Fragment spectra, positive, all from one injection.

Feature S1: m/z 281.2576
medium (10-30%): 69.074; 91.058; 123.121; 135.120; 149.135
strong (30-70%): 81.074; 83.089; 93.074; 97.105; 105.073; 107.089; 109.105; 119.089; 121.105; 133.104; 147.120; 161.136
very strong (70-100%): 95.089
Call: No annotation. RT = 416 s

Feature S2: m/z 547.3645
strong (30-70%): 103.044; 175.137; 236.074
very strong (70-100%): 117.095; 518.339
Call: Ion formula probably C27H56KO8+. Another ion of the same compound would help confirm this. RT = 444 s

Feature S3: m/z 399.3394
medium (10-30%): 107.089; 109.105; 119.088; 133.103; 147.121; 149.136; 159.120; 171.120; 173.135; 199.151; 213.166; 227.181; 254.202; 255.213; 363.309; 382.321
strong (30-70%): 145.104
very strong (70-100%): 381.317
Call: Small ions: 133.103 C10H13+. RT = 296 s

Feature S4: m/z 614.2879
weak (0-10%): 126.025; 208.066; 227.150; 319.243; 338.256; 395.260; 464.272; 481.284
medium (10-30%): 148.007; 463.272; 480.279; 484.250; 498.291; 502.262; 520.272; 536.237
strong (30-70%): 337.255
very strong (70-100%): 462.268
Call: Losses from the precursor: C6H6 to 536.237. Ion formula probably C26H49N2O10S2+. The selected precursor is its M+1 isotope peak. Estimated probability 0.76. RT = 251 s

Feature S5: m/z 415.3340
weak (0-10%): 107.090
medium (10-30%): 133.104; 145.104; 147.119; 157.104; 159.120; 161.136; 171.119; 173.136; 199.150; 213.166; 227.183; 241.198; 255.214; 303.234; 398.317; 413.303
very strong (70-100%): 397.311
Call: Small ions: 147.119 C11H15+. RT = 330 s

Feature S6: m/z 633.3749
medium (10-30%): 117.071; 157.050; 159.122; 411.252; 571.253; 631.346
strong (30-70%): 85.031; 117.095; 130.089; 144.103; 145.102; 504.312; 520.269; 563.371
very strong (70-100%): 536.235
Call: Small ions: 145.102 C11H13+, 117.071 C9H9+. RT = 364 s

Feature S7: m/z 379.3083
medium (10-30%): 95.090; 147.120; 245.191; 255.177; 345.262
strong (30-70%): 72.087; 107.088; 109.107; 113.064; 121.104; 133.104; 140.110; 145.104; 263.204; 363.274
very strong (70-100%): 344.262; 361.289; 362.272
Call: Unassigned. RT = 298 s

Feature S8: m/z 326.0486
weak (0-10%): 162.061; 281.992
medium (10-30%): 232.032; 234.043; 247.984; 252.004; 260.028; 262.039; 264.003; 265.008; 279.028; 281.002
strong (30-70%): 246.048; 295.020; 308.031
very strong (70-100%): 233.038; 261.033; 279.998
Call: No confident match or formula. RT = 165 s

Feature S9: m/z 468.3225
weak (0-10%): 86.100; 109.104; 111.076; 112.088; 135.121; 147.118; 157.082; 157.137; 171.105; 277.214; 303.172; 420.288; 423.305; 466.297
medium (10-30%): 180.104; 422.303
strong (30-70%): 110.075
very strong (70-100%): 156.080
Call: Tentatively CCC=CCC=CCC=CCC=CCC=CCCCCCC(=O)NC(Cc1ncc[nH]1)C(=O)O or a related isomer (C28H41N3O3, [M+H]+). This scan alone may not settle the call. Estimated probability 0.65. RT = 257 s.
Candidates for C28H41N3O3 [M+H]+, with the chance of each: 21% CCC=CCC=CCC=CCC=CCC=CCCCCCC(=O)NC(Cc1ncc[nH]1)C(=O)O; 79% something else

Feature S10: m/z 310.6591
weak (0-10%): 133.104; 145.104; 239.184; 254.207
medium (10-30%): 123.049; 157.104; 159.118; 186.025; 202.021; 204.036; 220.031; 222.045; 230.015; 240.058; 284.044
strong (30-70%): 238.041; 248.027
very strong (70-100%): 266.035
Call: Not annotated. RT = 377 s

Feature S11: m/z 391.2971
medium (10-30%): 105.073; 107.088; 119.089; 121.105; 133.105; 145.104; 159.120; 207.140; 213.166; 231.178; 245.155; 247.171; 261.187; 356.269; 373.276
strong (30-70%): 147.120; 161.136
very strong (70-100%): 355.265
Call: Unassigned. RT = 323 s

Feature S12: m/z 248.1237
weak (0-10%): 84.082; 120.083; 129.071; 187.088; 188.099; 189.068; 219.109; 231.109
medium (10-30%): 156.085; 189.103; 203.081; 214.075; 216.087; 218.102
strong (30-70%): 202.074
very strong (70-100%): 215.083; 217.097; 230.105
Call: Reads as metal adduct ion. Estimated probability 0.51. RT = 152 s

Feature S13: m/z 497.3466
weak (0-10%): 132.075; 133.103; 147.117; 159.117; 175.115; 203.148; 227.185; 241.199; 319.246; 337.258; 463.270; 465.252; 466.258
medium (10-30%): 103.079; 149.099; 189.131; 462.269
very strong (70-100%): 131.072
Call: Small ions: 133.103 C10H13+. RT = 312 s

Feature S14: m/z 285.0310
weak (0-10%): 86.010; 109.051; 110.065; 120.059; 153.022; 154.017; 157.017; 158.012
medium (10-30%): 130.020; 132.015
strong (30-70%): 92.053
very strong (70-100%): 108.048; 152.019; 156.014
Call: Ranked ion formulas (unconfirmed): C7H14N2O6PS+ (score 0.09, explains 89%). RT = 207 s

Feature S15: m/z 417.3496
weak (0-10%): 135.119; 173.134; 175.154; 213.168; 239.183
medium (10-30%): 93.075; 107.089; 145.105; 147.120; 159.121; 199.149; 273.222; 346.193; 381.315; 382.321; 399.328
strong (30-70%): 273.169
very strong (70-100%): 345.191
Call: Small ions: 173.134 C13H17+. RT = 279 s

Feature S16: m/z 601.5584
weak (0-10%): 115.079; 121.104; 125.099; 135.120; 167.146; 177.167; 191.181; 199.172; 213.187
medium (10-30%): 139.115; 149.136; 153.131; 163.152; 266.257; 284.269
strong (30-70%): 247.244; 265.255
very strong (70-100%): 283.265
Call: Ranked ion formulas (unconfirmed): C40H73O3+ (score 0.35, explains 42%). RT = 439 s

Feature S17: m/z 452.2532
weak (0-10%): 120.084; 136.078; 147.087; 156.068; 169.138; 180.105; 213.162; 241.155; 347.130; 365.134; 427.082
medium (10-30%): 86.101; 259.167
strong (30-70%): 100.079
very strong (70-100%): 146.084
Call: Ion formula probably C20H38NO10+. This spectrum alone may not be enough to confirm it. Much of the strong signal is not assigned to this ion. RT = 218 s

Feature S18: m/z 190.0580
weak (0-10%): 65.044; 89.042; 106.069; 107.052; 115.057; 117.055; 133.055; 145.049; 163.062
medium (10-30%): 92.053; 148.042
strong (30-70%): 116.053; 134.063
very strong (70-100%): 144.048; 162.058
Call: Probably not a sample metabolite as such: aluminium adduct ion, AlC10H11O2+. Estimated probability 0.58. RT = 164 s

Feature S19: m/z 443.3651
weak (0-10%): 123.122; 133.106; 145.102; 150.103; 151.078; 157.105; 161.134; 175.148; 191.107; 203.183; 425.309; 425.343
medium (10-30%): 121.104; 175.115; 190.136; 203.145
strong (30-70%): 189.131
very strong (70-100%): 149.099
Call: Small ions: 161.134 C12H17+, 145.102 C11H13+. RT = 407 s

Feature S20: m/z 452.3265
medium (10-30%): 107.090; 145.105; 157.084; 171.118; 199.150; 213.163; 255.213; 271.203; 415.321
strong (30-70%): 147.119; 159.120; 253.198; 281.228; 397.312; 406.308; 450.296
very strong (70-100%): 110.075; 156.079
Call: Small ions: 171.118 C13H15+, 147.119 C11H15+. RT = 272 s

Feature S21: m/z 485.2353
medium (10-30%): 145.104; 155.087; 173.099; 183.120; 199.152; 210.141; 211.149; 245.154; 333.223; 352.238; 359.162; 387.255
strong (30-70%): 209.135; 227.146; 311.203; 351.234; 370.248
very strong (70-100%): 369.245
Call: Losses from the precursor: H3PO4 to 387.255. Peaks explained: 333.223 C17H34O4P+, 227.146 C16H19O+, 209.135 C16H17+, 173.099 C12H13O+. Ion formula probably C24H38O8P+. RT = 271 s

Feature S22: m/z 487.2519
medium (10-30%): 145.104; 157.104; 197.134; 199.151; 209.135; 213.167; 244.143; 308.248; 311.202; 335.236; 351.190; 354.253; 369.198; 369.243
strong (30-70%): 243.141; 307.243; 371.258
very strong (70-100%): 353.250
Call: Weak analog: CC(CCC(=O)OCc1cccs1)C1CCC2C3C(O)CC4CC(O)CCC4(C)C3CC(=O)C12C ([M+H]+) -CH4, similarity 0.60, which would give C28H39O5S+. RT = 275 s

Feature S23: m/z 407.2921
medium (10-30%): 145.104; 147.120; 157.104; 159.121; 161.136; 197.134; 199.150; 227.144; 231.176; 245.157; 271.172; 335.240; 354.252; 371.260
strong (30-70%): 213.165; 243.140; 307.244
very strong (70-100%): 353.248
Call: No annotation. RT = 308 s

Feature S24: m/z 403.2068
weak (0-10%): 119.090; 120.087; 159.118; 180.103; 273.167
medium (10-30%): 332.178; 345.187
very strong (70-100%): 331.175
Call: Ion formula probably C21H32NaO6+. Another ion of the same compound would help confirm this. Much of the strong signal is not assigned to this ion. RT = 257 s

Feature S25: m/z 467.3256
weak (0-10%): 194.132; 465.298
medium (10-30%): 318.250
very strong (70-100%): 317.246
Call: Ranked ion formulas (unconfirmed): C24H43N4O5+ (score 0.10, explains 90%). RT = 436 s

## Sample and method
Source: Mus musculus
Instrument: impact
This injection: infection phase: post; latitude and longitude as deposited: 32.84 N, 117.26 W; extract: 50% methanol; time: day 90 post-infection; material: feces; method: LC-MS C18 positive ESI, maXis Impact; treatment: Trypanosoma cruzi infection (CL+Luc); health: Chagas disease (infected)
